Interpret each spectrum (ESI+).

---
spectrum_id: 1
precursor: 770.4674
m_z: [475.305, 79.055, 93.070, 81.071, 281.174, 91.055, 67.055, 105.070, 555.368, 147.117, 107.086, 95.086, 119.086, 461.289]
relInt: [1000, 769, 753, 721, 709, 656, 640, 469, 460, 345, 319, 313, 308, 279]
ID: By mass alone: 105.070 C8H9+, 93.070 C7H9+, 91.055 C7H7+, 81.071 C6H9+, 79.055 C6H7+. Collision energy 27.5.

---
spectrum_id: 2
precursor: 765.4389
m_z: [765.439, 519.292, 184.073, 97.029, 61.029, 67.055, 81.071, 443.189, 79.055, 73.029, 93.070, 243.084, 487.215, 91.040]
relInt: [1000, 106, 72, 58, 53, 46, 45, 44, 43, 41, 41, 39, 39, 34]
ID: By mass alone: 97.029 C5H5O2+, 93.070 C7H9+, 81.071 C6H9+, 79.055 C6H7+. Collision energy 27.5.

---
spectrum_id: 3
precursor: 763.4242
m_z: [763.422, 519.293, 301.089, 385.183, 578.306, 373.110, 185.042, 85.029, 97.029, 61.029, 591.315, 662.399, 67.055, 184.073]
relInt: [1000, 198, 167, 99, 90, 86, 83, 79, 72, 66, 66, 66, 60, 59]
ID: Fragments: 519.293 C27H44NaO8+, 301.089 C11H18NaO8+. Ion C39H64NaO13+, likely [M+Na]+ of C39H64O13; structure open. Collision energy 27.5.

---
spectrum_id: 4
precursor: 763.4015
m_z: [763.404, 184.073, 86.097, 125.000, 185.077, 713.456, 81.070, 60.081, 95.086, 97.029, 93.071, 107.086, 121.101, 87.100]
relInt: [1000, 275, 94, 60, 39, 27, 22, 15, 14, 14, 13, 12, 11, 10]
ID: By mass alone: 97.029 C5H5O2+, 95.086 C7H11+, 86.097 C5H12N+, 81.070 C6H9+. Collision energy 27.5.

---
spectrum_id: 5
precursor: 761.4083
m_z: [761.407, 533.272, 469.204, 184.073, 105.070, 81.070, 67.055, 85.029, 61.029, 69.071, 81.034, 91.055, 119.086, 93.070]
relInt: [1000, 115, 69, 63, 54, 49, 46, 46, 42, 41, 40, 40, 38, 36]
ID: By mass alone: 105.070 C8H9+, 91.055 C7H7+, 85.029 C4H5O2+, 81.070 C6H9+, 81.034 C5H5O+. Collision energy 27.5.

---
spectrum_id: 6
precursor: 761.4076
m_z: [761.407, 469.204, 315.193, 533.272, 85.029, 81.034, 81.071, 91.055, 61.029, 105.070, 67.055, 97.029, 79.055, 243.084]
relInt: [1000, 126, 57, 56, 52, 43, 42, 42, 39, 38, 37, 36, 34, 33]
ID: Assigned ions: 533.272 C27H42NaO9+, 469.204 C21H34NaO10+, 315.193 C18H28NaO3+, 85.029 C4H5O2+, 81.071 C6H9+, 81.034 C5H5O+. Best ion formula, uncertain: C39H62NaO13+. Collision energy 27.5.

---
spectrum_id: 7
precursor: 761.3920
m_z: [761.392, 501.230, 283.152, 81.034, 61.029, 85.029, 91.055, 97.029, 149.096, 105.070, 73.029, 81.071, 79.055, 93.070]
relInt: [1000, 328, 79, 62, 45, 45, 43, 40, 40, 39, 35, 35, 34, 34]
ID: Fragment formulas: 501.230 C22H38NaO11+, 283.152 C13H24NaO5+, 81.034 C5H5O+. Ion C35H62NaO16+, likely [M+Na]+ of C35H62O16; structure open. Collision energy 27.5.

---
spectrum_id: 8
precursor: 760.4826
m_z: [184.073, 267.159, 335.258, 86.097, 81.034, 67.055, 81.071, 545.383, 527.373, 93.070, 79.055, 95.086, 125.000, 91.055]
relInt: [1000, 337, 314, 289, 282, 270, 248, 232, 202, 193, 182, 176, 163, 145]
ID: By mass alone: 93.070 C7H9+, 86.097 C5H12N+, 81.071 C6H9+, 81.034 C5H5O+, 79.055 C6H7+. Collision energy 27.5.

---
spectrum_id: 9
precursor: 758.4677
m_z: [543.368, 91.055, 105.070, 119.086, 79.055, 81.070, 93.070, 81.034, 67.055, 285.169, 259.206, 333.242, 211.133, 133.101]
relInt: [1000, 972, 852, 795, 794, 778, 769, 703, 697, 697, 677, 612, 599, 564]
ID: Ranked ion formulas (unconfirmed): C39H68NO13+ (score 0.73, explains 89%). Under C39H68NO13+: fragments: 119.086 C9H11+, 105.070 C8H9+, 91.055 C7H7+, 79.055 C6H7+. Collision energy 27.5.

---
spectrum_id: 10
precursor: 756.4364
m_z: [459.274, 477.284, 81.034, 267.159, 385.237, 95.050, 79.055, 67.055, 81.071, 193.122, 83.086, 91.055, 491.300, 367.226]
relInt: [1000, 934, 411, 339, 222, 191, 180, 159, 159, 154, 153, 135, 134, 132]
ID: By mass alone: 95.050 C6H7O+, 83.086 C6H11+, 81.071 C6H9+, 81.034 C5H5O+, 79.055 C6H7+. Collision energy 27.5.

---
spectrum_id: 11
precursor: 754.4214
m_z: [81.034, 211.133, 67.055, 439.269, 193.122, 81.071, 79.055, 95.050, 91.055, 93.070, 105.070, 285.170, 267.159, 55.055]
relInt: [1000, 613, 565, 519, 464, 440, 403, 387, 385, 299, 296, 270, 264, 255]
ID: By mass alone: 95.050 C6H7O+, 91.055 C7H7+, 81.071 C6H9+, 81.034 C5H5O+, 79.055 C6H7+. Collision energy 27.5.

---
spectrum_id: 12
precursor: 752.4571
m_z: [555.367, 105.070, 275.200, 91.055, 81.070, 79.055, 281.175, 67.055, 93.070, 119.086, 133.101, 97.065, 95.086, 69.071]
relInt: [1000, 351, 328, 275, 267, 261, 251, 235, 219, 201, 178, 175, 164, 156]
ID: Assigned ions: 555.367 C34H51O6+, 105.070 C8H9+. Best ion formula, uncertain: C40H66NO12+. Collision energy 27.5.

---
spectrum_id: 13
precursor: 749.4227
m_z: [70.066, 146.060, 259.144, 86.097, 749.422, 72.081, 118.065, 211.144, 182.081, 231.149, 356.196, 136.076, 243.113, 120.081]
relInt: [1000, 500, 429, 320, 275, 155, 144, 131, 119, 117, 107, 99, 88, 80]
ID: Fragment formulas: 146.060 C9H8NO+, 70.066 C4H8N+. Best ion formula, uncertain: C40H57N6O8+. Collision energy 27.5.

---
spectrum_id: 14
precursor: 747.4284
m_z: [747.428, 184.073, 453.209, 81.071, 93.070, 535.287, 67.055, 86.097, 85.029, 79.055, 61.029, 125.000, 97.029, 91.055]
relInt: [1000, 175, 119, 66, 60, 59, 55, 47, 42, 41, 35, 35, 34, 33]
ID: By mass alone: 97.029 C5H5O2+, 93.070 C7H9+, 85.029 C4H5O2+, 81.071 C6H9+, 79.055 C6H7+. Collision energy 27.5.

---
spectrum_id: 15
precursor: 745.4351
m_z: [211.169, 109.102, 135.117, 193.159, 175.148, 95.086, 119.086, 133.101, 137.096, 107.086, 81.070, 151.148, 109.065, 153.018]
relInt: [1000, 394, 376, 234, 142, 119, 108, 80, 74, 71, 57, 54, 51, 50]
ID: Peaks explained: 211.169 C13H23O2+, 193.159 C13H21O+, 135.117 C10H15+, 109.102 C8H13+. Best ion formula, uncertain: C38H65O14+. Collision energy 27.5.
Possible structures for C19H32O7 [2M+H]+ (probability): CC1=CC(=O)CC(C)(C)C1CCC(C)OC1OC(CO)C(O)C(O)C1O, p=0.14; other, p=0.86

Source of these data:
Species named by the depositors: Vernicia fordii
Mass spectrometer: Q Exactive
Data set: Reference metabolome of Vernicia fordii, several tissues, redundant spectra removed
